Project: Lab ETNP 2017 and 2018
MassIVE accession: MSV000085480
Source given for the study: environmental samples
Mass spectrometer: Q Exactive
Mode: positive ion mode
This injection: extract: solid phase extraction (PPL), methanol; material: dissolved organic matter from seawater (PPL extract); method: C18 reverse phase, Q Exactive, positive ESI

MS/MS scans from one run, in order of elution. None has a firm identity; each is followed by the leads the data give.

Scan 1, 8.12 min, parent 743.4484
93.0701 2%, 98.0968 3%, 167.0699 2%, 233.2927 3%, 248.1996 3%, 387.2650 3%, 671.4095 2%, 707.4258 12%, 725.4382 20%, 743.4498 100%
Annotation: Neutral losses: H2O to 725.4382, 2 H2O to 707.4258. Small ions: 98.0968 C6H12N+, 93.0701 C7H9+.

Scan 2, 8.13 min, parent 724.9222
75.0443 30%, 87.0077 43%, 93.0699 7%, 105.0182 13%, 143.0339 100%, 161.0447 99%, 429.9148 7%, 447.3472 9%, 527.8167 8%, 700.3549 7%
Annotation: Small ions: 161.0447 C6H9O5+, 143.0339 C6H7O4+, 105.0182 C3H5O4+, 93.0699 C7H9+, 87.0077 C3H3O3+, 75.0443 C3H7O2+.

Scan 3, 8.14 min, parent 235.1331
105.0699 30% C8H9+, 119.0856 41% C9H11+, 131.0856 36% C10H11+, 147.1169 35% C11H15+ (loss of C3H4O3), 157.1013 30% C12H13+ (loss of C2H6O3), 161.0961 27% C11H13O+ (loss of C3H6O2), 175.1118 57% C12H15O+ (loss of C2H4O2), 203.1064 33% C13H15O2+ (loss of CH4O), 217.0863 70%, 235.1326 100% precursor
Annotation: Composition C14H19O3+; not identified further.

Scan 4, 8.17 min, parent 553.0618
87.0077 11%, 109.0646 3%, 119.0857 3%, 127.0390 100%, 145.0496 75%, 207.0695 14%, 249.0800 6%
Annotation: Small ions: 145.0496 C6H9O4+, 127.0390 C6H7O3+, 87.0077 C3H3O3+.

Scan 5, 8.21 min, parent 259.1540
107.0855 8% C8H11+, 121.1012 15% C9H13+, 131.0855 7% C10H11+, 139.1117 13% C9H15O+, 149.0962 21% C10H13O+, 167.1067 100% C10H15O2+ (loss of C3H8O3), 177.0910 8% C11H13O2+ (loss of C2H10O3), 195.1015 25% C11H15O3+ (loss of C2H8O2), 213.1121 31% C11H17O4+ (loss of C2H6O), 227.1279 7% C12H19O4+ (loss of CH4O)
Annotation: Tentatively dimethyl 4-oxoundecanedioate, COC(=O)CCCCCCC(=O)CCC(=O)OC or a related isomer (C13H22O5, [M+H]+).
Structure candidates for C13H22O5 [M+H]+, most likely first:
  dimethyl 4-oxoundecanedioate, COC(=O)CCCCCCC(=O)CCC(=O)OC 0.14
  not listed 0.86

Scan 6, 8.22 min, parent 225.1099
119.0856 12% C9H11+, 121.1012 15% C9H13+, 147.1167 11%, 151.0755 14% C9H11O2+ (loss of CH7NaO2), 165.0910 29% C10H13O2+ (loss of H5NaO2), 165.1104 17%, 165.1273 11%, 193.1227 13%, 207.1572 70%, 225.1100 100% precursor
Annotation: Best ion formula, uncertain: C10H18NaO4+.

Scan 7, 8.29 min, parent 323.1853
107.0855 47% C8H11+, 121.1013 44% C9H13+, 157.1015 48% C12H13+, 171.1167 43% C13H15+, 185.1323 45% C14H17+, 231.1381 52% C15H19O2+ (loss of C3H8O3), 245.1539 51% C16H21O2+ (loss of C2H6O3), 261.1848 56% C17H25O2+ (loss of CH2O3), 305.1727 100%, 323.1851 92% precursor
Annotation: Ion C18H27O5+, likely [M+H]+ of C18H26O5; structure open.

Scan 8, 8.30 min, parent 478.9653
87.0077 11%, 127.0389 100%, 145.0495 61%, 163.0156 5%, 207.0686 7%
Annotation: Small ions: 127.0389 C6H7O3+, 87.0077 C3H3O3+.

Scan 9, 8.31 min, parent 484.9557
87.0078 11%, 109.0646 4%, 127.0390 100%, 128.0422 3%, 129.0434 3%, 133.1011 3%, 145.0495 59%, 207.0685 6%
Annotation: Small ions: 127.0390 C6H7O3+, 87.0078 C3H3O3+.

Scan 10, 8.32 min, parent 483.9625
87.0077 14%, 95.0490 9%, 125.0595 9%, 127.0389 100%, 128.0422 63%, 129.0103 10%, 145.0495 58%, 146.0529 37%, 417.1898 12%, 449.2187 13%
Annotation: Small ions: 127.0389 C6H7O3+, 125.0595 C7H9O2+, 95.0490 C6H7O+, 87.0077 C3H3O3+.

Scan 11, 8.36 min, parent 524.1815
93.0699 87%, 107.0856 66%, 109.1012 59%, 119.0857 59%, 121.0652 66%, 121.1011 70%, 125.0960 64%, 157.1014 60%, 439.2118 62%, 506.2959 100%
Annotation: Small ions: 157.1014 C12H13+, 125.0960 C8H13O+, 121.1011 C9H13+, 121.0652 C8H9O+, 119.0857 C9H11+, 109.1012 C8H13+, 107.0856 C8H11+, 93.0699 C7H9+.

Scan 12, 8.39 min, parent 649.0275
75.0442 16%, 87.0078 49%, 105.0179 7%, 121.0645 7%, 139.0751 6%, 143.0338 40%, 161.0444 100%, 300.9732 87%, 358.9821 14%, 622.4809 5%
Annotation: Small ions: 105.0179 C3H5O4+, 87.0078 C3H3O3+, 75.0442 C3H7O2+.

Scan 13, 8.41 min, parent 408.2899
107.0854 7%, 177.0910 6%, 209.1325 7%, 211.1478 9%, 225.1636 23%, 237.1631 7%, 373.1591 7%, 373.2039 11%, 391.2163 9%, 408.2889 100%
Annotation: Small ions: 107.0854 C8H11+.

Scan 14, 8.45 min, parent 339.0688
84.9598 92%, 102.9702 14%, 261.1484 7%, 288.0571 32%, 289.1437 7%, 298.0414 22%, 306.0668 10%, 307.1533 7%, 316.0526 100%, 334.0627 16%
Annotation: Not annotated.

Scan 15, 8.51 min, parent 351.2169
95.0856 24% C7H11+, 97.0649 26% C6H9O+, 107.0856 20% C8H11+, 113.0962 49% C7H13O+, 155.1067 100% C9H15O2+, 157.1011 17% C12H13+, 199.1117 18%, 213.1277 19%, 273.1485 22% C17H21O3+ (loss of C3H10O2), 333.1702 21%
Annotation: Ion C20H31O5+, likely [M+H]+ of C20H30O5; structure open.

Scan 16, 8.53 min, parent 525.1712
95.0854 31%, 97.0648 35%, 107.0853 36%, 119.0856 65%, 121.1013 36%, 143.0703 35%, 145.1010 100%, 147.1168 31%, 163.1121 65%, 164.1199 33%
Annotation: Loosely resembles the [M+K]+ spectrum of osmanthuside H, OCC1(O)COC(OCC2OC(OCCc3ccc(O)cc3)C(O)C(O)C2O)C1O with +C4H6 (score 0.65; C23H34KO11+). Ranked ion formulas (unconfirmed): C35H25O5+, score 0.14. Small ions: 163.1121 C11H15O+, 147.1168 C11H15+, 143.0703 C7H11O3+, 121.1013 C9H13+, 119.0856 C9H11+, 107.0853 C8H11+, 97.0648 C6H9O+, 95.0854 C7H11+.

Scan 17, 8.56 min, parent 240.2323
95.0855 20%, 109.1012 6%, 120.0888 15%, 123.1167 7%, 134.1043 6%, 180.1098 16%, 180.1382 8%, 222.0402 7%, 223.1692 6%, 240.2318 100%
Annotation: Best ion formula, uncertain: C15H30NO+.

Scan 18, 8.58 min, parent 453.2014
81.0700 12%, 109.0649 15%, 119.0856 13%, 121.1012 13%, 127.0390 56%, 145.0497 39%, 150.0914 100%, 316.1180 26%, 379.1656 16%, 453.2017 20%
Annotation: Ranked ion formulas (unconfirmed): C25H29N2O6+, score 0.32. Small ions: 150.0914 C9H12NO+, 145.0497 C6H9O4+, 127.0390 C6H7O3+, 121.1012 C9H13+, 119.0856 C9H11+, 109.0649 C7H9O+, 81.0700 C6H9+.

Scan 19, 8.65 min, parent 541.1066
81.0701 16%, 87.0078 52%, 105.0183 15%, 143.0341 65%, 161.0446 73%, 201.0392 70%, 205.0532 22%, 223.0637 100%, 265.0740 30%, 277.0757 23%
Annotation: Ranked ion formulas (unconfirmed): C19H26ClN2O14+, score 0.12. Small ions: 161.0446 C6H9O5+, 143.0341 C6H7O4+, 105.0183 C3H5O4+, 87.0078 C3H3O3+, 81.0701 C6H9+.

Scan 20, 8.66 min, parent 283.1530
131.0856 29% C10H11+, 155.0856 37% C12H11+, 159.0806 42%, 173.0962 78% C12H13O+, 191.1069 41% C12H15O2+ (loss of C3H8O3), 201.0911 100% C13H13O2+ (loss of C2H10O3), 209.0807 77% C11H13O4+ (loss of C4H10O), 219.1016 26% C13H15O3+ (loss of C2H8O2), 227.0912 26% C11H15O5+ (loss of C4H8), 233.1177 33% C14H17O3+ (loss of CH6O2)
Annotation: Ion C15H23O5+, likely [M+H]+ of C15H22O5; structure open.

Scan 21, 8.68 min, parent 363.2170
107.0856 74% C8H11+, 119.0853 73% C9H11+, 157.1008 70% C12H13+, 171.1168 61% C13H15+, 183.1169 63% C14H15+, 285.1483 62% C18H21O3+ (loss of C3H10O2), 331.1911 67% C20H27O4+ (loss of CH4O), 345.1696 95%, 345.2073 63% C21H29O4+ (loss of H2O), 363.2172 100% precursor
Annotation: Ion C21H31O5+, likely [M+H]+ of C21H30O5; structure open.

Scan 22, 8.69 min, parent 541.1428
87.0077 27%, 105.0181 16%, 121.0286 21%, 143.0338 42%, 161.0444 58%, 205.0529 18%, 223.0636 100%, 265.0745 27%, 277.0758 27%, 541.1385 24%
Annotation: Ranked ion formulas (unconfirmed): C30H25N2O6S+, score 0.22. Small ions: 105.0181 C3H5O4+, 87.0077 C3H3O3+.

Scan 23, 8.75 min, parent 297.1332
115.0389 20% C5H7O3+, 161.0961 24% C11H13O+, 173.0598 86%, 177.0909 20% C11H13O2+, 189.0909 30% C12H13O2+, 205.0859 67% C12H13O3+ (loss of C3H8O3), 219.1739 19%, 221.1174 43% C13H17O3+ (loss of C2H4O3), 237.1118 100% C13H17O4+ (loss of C2H4O2), 265.1063 29% C14H17O5+ (loss of CH4O)
Annotation: Ion C15H21O6+, likely [M+H]+ of C15H20O6; structure open.

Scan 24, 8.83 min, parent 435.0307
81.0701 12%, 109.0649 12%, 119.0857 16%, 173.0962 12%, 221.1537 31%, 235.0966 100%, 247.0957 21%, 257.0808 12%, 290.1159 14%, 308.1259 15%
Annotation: Reads as metal adduct ion.

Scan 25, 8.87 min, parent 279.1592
109.1013 19% C8H13+, 145.1013 21%, 159.1170 35% C12H15+, 173.1327 20% C13H17+, 201.1274 27% C14H17O+ (loss of C2H6O3), 219.1383 100% C14H19O2+ (loss of C2H4O2), 219.1729 31%, 247.1328 23% C15H19O3+ (loss of CH4O), 261.1484 23% C16H21O3+ (loss of H2O), 279.1588 72% precursor
Annotation: Ion C16H23O4+, likely [M+H]+ of C16H22O4; structure open.

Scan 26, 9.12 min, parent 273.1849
111.0441 54% C6H7O2+, 135.1168 21% C10H15+, 145.1012 16%, 153.1274 46% C10H17O+, 163.1118 67% C11H15O+, 173.0962 16% C12H13O+, 181.1223 79% C11H17O2+ (loss of C7H8), 191.1067 82% C12H15O2+ (loss of C6H10), 209.1172 33%, 227.1278 100%
Annotation: Composition C18H25O2+; not identified further.

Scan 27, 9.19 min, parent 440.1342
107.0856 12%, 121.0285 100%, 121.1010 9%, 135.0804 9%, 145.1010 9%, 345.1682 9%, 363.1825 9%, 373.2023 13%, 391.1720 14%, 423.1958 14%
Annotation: Small ions: 135.0804 C9H11O+, 121.1010 C9H13+, 107.0856 C8H11+.

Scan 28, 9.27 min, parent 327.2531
81.0701 69% C6H9+, 95.0855 57% C7H11+, 107.0855 35% C8H11+, 109.1012 44% C8H13+, 121.1012 43% C9H13+, 123.1168 100% C9H15+, 135.1167 39% C10H15+, 217.1220 32%, 231.2113 32% C17H27+ (loss of C2H8O4), 277.2133 41%
Annotation: Ion C19H35O4+, likely [M+H]+ of C19H34O4; structure open.

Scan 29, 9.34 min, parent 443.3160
81.0700 37% C6H9+, 93.0700 38% C7H9+, 95.0856 33% C7H11+, 107.0856 45% C8H11+, 119.0856 32% C9H11+, 121.1012 32% C9H13+, 343.2278 46% C22H31O3+, 355.2274 43% C23H31O3+ (loss of C5H12O), 425.3073 100%, 443.3214 45%
Annotation: Composition C28H43O4+; not identified further.

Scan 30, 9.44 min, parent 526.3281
93.0699 11% C7H9+, 95.0858 13% C7H11+, 105.0699 10% C8H9+, 107.0857 11% C8H11+, 121.0672 9%, 131.0859 9% C10H11+, 133.1013 9%, 382.2513 11% C28H32N+, 442.2695 19% C25H36N3O4+ (loss of C5H8O), 526.3282 100% precursor
Annotation: Ion C30H44N3O5+, likely [M+H]+ of C30H43N3O5; structure open. This scan alone may not settle the call.
